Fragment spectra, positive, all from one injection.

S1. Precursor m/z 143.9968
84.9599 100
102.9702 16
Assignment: Probably not a sample metabolite as such: calcium adduct ion, CaC4H5N2Na+. Confidence 0.80. tR 0.7 min. Energy setting: 30.

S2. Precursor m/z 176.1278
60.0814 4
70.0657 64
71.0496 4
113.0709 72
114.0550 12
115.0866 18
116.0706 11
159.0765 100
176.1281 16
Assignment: C8H18NO3+; most likely C8H17NO3 as [M+H]+. No structure assigned. Some main peaks are unassigned, so the spectrum may be mixed. The spectrum may be mixed. tR 0.8 min. Energy setting: 30.

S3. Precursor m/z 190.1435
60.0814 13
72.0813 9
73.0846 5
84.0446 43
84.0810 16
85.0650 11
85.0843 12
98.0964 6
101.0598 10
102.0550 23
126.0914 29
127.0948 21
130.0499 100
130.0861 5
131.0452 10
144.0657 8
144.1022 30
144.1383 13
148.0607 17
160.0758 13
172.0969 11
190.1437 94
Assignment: C9H20NO3+; most likely C9H19NO3 as [M+H]+. No structure assigned. Confidence 0.89. The spectrum may be mixed. tR 0.8 min. Energy setting: 30.
Peak formulas, by exact mass: 60.0814 = C3H10N+; 72.0813 = C4H10N+; 84.0446 = C4H6NO+; 84.0810 = C5H10N+; 85.0650 = C5H9O+; 98.0964 = C6H12N+ loss of C3H8O3; 101.0598 = C5H9O2+ loss of C4H11NO; 102.0550 = C4H8NO2+ loss of C5H12O; 126.0914 = C7H12NO+ loss of C2H8O2; 130.0861 = C6H12NO2+ loss of C3H8O; 144.1022 = C7H14NO2+ loss of C2H6O; 144.1383 = C8H18NO+ loss of CH2O2; 190.1437 = C9H20NO3+ precursor

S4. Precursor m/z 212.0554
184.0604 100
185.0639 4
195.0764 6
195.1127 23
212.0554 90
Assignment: C9H10NO5+; most likely C9H9NO5 as [M+H]+. No structure assigned. Confidence 0.81. tR 0.9 min. Energy setting: 30.
Candidates for C9H9NO5 [M+H]+, with the chance of each: 0.22 4-(2-hydroxyethyl)pyridine-2,6-dicarboxylic acid, O=C(O)c1cc(CCO)cc(C(=O)O)n1; 0.11 O=C(O)c1ccc(CC(O)C(=O)O)cn1 (in silico); 0.67 none of these
Peak formulas, by exact mass: 184.0604 = C8H10NO4+ loss of CO; 212.0554 = C9H10NO5+ precursor

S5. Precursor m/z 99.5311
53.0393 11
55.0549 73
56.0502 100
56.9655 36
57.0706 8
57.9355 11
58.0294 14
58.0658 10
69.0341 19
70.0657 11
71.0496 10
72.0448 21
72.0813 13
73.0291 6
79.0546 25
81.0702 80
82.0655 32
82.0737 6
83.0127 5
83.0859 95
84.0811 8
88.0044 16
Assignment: No confident formula. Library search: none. The spectrum may be mixed. tR 1.0 min. Energy setting: 30.

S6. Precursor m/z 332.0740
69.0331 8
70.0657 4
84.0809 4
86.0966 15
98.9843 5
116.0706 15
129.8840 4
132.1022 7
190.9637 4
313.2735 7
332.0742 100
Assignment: Tentatively N-Acetylmuramic Acid, CC(=O)NC1C(O)OC(CO)C(O)C1OC(C)C(=O)O (C11H19NO8, [M+K]+). Class: Organooxygen compounds. Another ion of the same compound would help confirm this. Confidence 0.54. tR 1.5 min. Energy setting: 30.
Peak formulas, by exact mass: 69.0331 = C4H5O+; 70.0657 = C4H8N+; 84.0809 = C5H10N+; 86.0966 = C5H12N+; 98.9843 = C2H4KO2+; 116.0706 = C5H10NO2+; 132.1022 = C6H14NO2+; 332.0742 = C11H19KNO8+ precursor

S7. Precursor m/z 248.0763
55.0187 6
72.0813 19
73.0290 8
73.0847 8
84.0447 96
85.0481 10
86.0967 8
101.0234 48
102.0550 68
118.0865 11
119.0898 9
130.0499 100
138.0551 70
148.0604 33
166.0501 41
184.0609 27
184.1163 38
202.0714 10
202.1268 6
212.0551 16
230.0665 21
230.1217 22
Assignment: Tentatively N(2)-Succinylglutamate, O=C(O)CCC(=O)NC(CCC(=O)O)C(=O)O (C9H13NO7, [M+H]+). Class: Carboxylic acids and derivatives. Confidence 0.62. tR 1.5 min. Energy setting: 30.
Candidates for C9H13NO7 [M+H]+, with the chance of each: 0.62 N(2)-Succinylglutamate, O=C(O)CCC(=O)NC(CCC(=O)O)C(=O)O; 0.38 none of these
Peak formulas, by exact mass: 55.0187 = C3H3O+; 72.0813 = C4H10N+; 73.0290 = C3H5O2+; 84.0447 = C4H6NO+; 86.0967 = C5H12N+; 101.0234 = C4H5O3+; 102.0550 = C4H8NO2+; 118.0865 = C5H12NO2+; 130.0499 = C5H8NO3+; 138.0551 = C7H8NO2+; 148.0604 = C5H10NO4+; 166.0501 = C8H8NO3+ loss of CH6O4; 184.0609 = C8H10NO4+ loss of CH2O2 + H2O; 202.0714 = C8H12NO5+ loss of CH2O2; 212.0551 = C9H10NO5+ loss of 2 H2O; 230.0665 = C9H12NO6+ loss of H2O

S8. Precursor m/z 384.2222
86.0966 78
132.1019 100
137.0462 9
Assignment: Small ions: 132.1019 C6H14NO2+, 86.0966 C5H12N+. Often a marker: 86.0966 (leucine or isoleucine immonium); isomers are possible. Candidate ion formulas, none certain: C16H34NO9+ 0.16. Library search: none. tR 1.6 min. Energy setting: 30.

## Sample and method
Instrument: Thermo Scientific Q Exactive Plus
